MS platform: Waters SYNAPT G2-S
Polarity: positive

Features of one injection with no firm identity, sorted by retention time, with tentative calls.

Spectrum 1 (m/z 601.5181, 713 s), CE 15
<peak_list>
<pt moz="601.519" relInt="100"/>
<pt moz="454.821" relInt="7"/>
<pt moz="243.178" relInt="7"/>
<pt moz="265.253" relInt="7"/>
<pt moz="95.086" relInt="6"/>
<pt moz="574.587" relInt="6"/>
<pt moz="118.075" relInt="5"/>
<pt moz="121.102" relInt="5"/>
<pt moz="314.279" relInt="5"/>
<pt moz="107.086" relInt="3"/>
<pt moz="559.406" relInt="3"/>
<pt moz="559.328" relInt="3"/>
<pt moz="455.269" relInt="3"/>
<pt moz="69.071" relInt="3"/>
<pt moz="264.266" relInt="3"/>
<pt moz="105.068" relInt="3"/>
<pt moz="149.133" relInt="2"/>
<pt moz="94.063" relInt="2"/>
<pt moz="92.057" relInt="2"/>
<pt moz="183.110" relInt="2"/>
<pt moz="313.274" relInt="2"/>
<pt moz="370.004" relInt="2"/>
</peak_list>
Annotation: No annotation.

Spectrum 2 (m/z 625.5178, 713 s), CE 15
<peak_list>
<pt moz="625.520" relInt="100" annotation="precursor"/>
<pt moz="341.305" relInt="45" annotation="C21H41O3+"/>
<pt moz="339.289" relInt="38" annotation="C21H39O3+"/>
<pt moz="133.102" relInt="13" annotation="C10H13+"/>
<pt moz="203.178" relInt="9" annotation="C15H23+"/>
<pt moz="340.294" relInt="7"/>
<pt moz="157.103" relInt="6"/>
<pt moz="131.085" relInt="6" annotation="C10H11+"/>
<pt moz="395.315" relInt="5" annotation="C24H43O4+"/>
<pt moz="119.086" relInt="5" annotation="C9H11+"/>
<pt moz="170.105" relInt="5"/>
<pt moz="342.314" relInt="4"/>
<pt moz="91.058" relInt="4"/>
<pt moz="105.069" relInt="4" annotation="C8H9+"/>
<pt moz="343.316" relInt="4" annotation="C21H43O3+"/>
<pt moz="376.258" relInt="4"/>
<pt moz="148.123" relInt="4"/>
<pt moz="581.237" relInt="4"/>
<pt moz="95.086" relInt="3" annotation="C7H11+"/>
<pt moz="91.054" relInt="3" annotation="C7H7+"/>
<pt moz="229.199" relInt="3"/>
<pt moz="337.273" relInt="3" annotation="C21H37O3+"/>
</peak_list>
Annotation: Ion formula probably C41H69O4+. The call may need more than this one scan.

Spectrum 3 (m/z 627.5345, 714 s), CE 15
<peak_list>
<pt moz="627.544" relInt="100"/>
<pt moz="341.303" relInt="92" annotation="C21H41O3+"/>
<pt moz="627.532" relInt="77" annotation="precursor"/>
<pt moz="105.072" relInt="32"/>
<pt moz="342.308" relInt="24"/>
<pt moz="347.125" relInt="23"/>
<pt moz="93.071" relInt="17" annotation="C7H9+"/>
<pt moz="169.103" relInt="14"/>
<pt moz="313.233" relInt="14" annotation="C18H33O4+"/>
<pt moz="171.116" relInt="13" annotation="C13H15+"/>
<pt moz="339.294" relInt="12"/>
<pt moz="91.054" relInt="12" annotation="C7H7+"/>
<pt moz="203.175" relInt="12"/>
<pt moz="269.230" relInt="11"/>
<pt moz="343.312" relInt="10"/>
<pt moz="396.321" relInt="10"/>
<pt moz="131.085" relInt="10" annotation="C10H11+"/>
<pt moz="143.086" relInt="10" annotation="C11H11+"/>
<pt moz="133.101" relInt="10" annotation="C10H13+"/>
<pt moz="343.262" relInt="10" annotation="C23H35O2+"/>
<pt moz="623.461" relInt="10"/>
<pt moz="123.045" relInt="9" annotation="C7H7O2+"/>
</peak_list>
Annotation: Ion formula probably C41H71O4+.

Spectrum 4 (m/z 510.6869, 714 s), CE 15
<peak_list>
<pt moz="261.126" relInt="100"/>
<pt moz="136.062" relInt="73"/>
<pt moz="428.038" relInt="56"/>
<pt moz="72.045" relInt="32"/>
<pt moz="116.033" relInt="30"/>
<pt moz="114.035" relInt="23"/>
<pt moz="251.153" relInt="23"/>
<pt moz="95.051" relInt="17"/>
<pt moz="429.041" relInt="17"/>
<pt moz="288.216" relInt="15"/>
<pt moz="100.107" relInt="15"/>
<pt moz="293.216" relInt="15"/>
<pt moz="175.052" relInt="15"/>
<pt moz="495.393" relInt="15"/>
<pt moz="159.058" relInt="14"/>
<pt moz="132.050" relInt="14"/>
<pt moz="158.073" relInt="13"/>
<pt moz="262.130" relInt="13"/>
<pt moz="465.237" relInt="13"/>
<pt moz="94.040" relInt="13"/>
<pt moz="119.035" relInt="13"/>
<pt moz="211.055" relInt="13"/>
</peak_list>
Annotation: Not annotated.

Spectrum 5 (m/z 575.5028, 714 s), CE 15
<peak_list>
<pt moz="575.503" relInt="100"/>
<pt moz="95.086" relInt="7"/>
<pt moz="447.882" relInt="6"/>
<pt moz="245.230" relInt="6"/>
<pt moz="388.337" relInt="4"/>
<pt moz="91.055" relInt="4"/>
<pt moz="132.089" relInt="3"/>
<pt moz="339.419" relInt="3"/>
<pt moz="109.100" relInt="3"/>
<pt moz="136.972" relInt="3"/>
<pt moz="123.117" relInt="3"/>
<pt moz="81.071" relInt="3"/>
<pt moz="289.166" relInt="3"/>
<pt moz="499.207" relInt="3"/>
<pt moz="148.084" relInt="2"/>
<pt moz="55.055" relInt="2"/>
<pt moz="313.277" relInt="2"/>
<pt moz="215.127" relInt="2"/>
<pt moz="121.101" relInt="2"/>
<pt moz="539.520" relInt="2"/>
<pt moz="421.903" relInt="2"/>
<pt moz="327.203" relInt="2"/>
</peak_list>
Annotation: Ion formula probably C37H67O4+. The call may need more than this one scan.

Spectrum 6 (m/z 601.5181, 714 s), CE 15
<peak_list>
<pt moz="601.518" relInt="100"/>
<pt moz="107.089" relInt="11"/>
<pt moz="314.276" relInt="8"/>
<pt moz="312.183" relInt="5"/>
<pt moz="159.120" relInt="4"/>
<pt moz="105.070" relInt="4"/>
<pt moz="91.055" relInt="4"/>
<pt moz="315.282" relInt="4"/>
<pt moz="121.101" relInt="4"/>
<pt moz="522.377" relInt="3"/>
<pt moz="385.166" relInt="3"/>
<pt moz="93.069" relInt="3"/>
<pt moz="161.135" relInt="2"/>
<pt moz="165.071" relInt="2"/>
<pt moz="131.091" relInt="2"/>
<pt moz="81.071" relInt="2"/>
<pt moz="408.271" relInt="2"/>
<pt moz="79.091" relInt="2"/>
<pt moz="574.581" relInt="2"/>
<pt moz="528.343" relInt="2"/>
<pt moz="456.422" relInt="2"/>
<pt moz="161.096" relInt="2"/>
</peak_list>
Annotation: Ion formula probably C39H69O4+.

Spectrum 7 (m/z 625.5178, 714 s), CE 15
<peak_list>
<pt moz="625.518" relInt="100" annotation="precursor"/>
<pt moz="341.305" relInt="68" annotation="C21H41O3+"/>
<pt moz="339.291" relInt="41" annotation="C21H39O3+"/>
<pt moz="131.086" relInt="16" annotation="C10H11+"/>
<pt moz="95.086" relInt="16" annotation="C7H11+"/>
<pt moz="91.056" relInt="13"/>
<pt moz="342.312" relInt="12"/>
<pt moz="489.314" relInt="11"/>
<pt moz="133.101" relInt="10" annotation="C10H13+"/>
<pt moz="203.177" relInt="8" annotation="C15H23+"/>
<pt moz="434.483" relInt="7"/>
<pt moz="340.301" relInt="7"/>
<pt moz="119.086" relInt="7" annotation="C9H11+"/>
<pt moz="159.116" relInt="5" annotation="C12H15+"/>
<pt moz="145.103" relInt="5"/>
<pt moz="93.069" relInt="5" annotation="C7H9+"/>
<pt moz="158.113" relInt="5"/>
<pt moz="178.225" relInt="4"/>
<pt moz="427.306" relInt="4"/>
<pt moz="606.240" relInt="4"/>
<pt moz="107.088" relInt="4"/>
<pt moz="269.228" relInt="3" annotation="C20H29+"/>
</peak_list>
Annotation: Ion formula probably C41H69O4+.

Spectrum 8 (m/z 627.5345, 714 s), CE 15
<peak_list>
<pt moz="627.533" relInt="100" annotation="precursor"/>
<pt moz="341.301" relInt="22" annotation="C21H41O3+"/>
<pt moz="81.071" relInt="6" annotation="C6H9+"/>
<pt moz="95.087" relInt="5" annotation="C7H11+"/>
<pt moz="93.070" relInt="5" annotation="C7H9+"/>
<pt moz="117.071" relInt="4"/>
<pt moz="341.313" relInt="4"/>
<pt moz="201.166" relInt="4"/>
<pt moz="340.296" relInt="3"/>
<pt moz="252.272" relInt="3"/>
<pt moz="339.293" relInt="3"/>
<pt moz="287.233" relInt="3" annotation="C20H31O+"/>
<pt moz="339.275" relInt="3"/>
<pt moz="67.055" relInt="3" annotation="C5H7+"/>
<pt moz="464.377" relInt="3"/>
<pt moz="79.054" relInt="3" annotation="C6H7+"/>
<pt moz="91.054" relInt="3" annotation="C7H7+"/>
<pt moz="482.220" relInt="3"/>
<pt moz="490.324" relInt="3"/>
<pt moz="613.530" relInt="3"/>
<pt moz="267.208" relInt="2" annotation="C20H27+"/>
<pt moz="85.102" relInt="2" annotation="C6H13+"/>
</peak_list>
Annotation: Ion formula probably C41H71O4+. This scan alone may not settle the call.
